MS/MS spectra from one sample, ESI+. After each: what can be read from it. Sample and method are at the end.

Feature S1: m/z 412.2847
93.0698 114 C7H9+
95.0492 63 C6H7O+
95.0852 121 C7H11+
96.0803 766 C6H10N+
107.0853 91 C8H11+
112.0753 326 C6H10NO+
121.1009 127 C9H13+
123.0800 67 C8H11O+
133.1009 67 C10H13+
136.0755 62 C8H10NO+
144.1009 64 C7H14NO2+
147.1169 98 C11H15+
149.0956 100 C10H13O+
159.1172 137
173.0957 64 C12H13O+
175.1116 61 C12H15O+
176.1067 61 C11H14NO+
189.1647 83
191.1418 88 C13H19O+
204.1023 110
271.2284 93 C19H29N+•
283.2062 106
296.1392 69
377.2697 112 C26H35NO+•
394.2035 156
394.2753 159
395.2814 125 C26H37NO2+•
412.2824 999 C26H38NO3+ precursor
Which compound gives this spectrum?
Ion formula C26H38NO3+; adduct and structure open. This scan alone may not settle the call. (p = 0.94). Retention time: 8.2 min.

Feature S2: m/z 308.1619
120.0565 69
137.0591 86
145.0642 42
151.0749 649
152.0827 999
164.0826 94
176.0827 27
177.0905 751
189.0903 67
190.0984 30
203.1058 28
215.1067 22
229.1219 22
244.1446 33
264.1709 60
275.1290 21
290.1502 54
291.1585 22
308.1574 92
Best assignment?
Small ions: 151.0749 C9H11O2+, 137.0591 C8H9O2+. Formula candidates: C13H27NO5P+, score 0.11. Retention time: 8.2 min.

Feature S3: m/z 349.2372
119.0847 128 C9H11+
121.1004 130 C9H13+
133.1002 129 C10H13+
135.1159 113 C10H15+
145.1003 125 C11H13+
151.1111 133 C10H15O+
159.1162 157 C12H15+
161.1310 112 C12H17+
171.1155 120 C13H15+
173.1315 230 C13H17+
183.1160 133 C14H15+
187.1104 140 C13H15O+
201.1267 112 C14H17O+
213.1629 149 C16H21+
215.1787 669 C16H23+
229.1940 498 C17H25+
239.1786 465 C18H23+
257.1890 999 C18H25O+ (C3H8O3 lost)
271.1671 139
275.1985 122 C18H27O2+ (C3H6O2 lost)
285.1846 112 C19H25O2+ (C2H8O2 lost)
289.1786 122 C18H25O3+ (C3H8O lost)
303.1949 116 C19H27O3+ (C2H6O lost)
313.1769 135
317.1355 111
317.1725 183
331.1897 294
349.2365 442 C21H33O4+ precursor
What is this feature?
Likely formula C21H32O4 ([M+H]+, ion C21H33O4+). (p = 0.72). Retention time: 8.2 min.

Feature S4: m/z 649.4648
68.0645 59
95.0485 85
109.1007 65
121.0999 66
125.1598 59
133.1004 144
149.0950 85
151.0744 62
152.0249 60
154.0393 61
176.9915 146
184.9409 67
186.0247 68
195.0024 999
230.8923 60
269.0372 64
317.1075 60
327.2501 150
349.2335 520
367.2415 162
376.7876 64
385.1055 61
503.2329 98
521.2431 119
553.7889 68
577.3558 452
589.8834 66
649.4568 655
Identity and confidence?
Ion formula probably C36H66NaO8+. This ion alone may not settle the call. Retention time: 8.2 min.

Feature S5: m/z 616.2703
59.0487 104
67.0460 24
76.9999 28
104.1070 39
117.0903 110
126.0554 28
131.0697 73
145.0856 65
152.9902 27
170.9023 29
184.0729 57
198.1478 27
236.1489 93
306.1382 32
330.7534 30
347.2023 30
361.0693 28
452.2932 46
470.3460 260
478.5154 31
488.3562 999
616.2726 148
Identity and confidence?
Small ions: 145.0856 C7H13O3+, 131.0697 C6H11O3+, 117.0903 C6H13O2+, 59.0487 C3H7O+. Retention time: 8.2 min.

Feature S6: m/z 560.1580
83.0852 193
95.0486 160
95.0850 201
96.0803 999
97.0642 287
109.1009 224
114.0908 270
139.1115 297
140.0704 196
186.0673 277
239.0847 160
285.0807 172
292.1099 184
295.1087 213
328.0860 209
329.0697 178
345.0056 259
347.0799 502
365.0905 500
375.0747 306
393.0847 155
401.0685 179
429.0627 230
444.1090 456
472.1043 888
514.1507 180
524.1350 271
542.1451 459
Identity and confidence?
Losses from the precursor: H2O to 542.1451, 2 H2O to 524.1350, CH2O2 to 514.1507. Formula candidates: C21H31NNaO15+, score 0.63; C16H35NO18P+, score 0.21. If right, neutral C21H31NO15, [M+Na]+. If C21H31NNaO15+: fragment formulas: 542.1451 C21H29NNaO14+, 514.1507 C20H29NNaO13+, 472.1043 C17H23NNaO13+, 444.1090 C16H23NNaO12+, 429.0627 C15H18NaO13+, 393.0847 C11H21O15+, 375.0747 C11H19O14+, 365.0905 C10H21O14+, 347.0799 C10H19O13+, 345.0056 C10H10NaO12+, 329.0697 C10H17O12+, 328.0860 C10H18NO11+, 285.0807 C9H17O10+, 239.0847 C19H11+, 140.0704 C7H10NO2+, 139.1115 C9H15O+, 114.0908 C6H12NO+, 109.1009 C8H13+, 97.0642 C6H9O+, 96.0803 C6H10N+, 95.0850 C7H11+, 95.0486 C6H7O+, 83.0852 C6H11+. Retention time: 8.3 min.

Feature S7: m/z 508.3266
86.0958 21
104.1064 999 C5H14NO+
105.1097 190
107.0843 27
132.1014 277 C6H14NO2+
133.1041 40
135.0791 37
175.1103 20
Best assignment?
Tentatively CCC=CCC=CCC=CCC=CCC=CCC(=O)OCC(O)COC(OCC[N+](C)(C)C)C(=O)[O-] or a related isomer (C28H45NO7, [M+H]+). (p = 0.68). Retention time: 8.3 min.
Structure candidates for C28H45NO7 [M+H]+, most likely first: CCC=CCC=CCC=CCC=CCC=CCC(=O)OCC(O)COC(OCC[N+](C)(C)C)C(=O)[O-]: 0.68; something else: 0.32

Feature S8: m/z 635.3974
73.0664 5
93.0692 6
104.1060 6
125.0947 6
139.9551 6
163.0739 9
184.0723 6
187.1102 9
203.1044 5
203.9707 6
228.9570 6
235.9625 6
395.3612 6
563.3741 232 C27H56NaO10+ (C3H4O2 lost)
564.3693 14
575.1194 6
622.3749 7
635.3957 999 C30H60NaO12+ precursor
What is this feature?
Ion formula probably C30H60NaO12+. (p = 0.63). Retention time: 8.3 min.
Structure candidates for C30H60O12 [M+Na]+, most likely first: CCCCCCCCCOCCOCCOCCOCCOCCOCCOCCOCCOCCOCCC(=O)O (in silico): 0.16; something else: 0.84

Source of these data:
Source given for the study: environmental samples
Acquired on: LTQ Orbitrap Elite
Setting: surf zone
Latitude and longitude as deposited: 32.63 N, 117.14 W
Extract: PPL solid-phase extraction
Method: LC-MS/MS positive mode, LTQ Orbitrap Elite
Material: seawater or river water
Title: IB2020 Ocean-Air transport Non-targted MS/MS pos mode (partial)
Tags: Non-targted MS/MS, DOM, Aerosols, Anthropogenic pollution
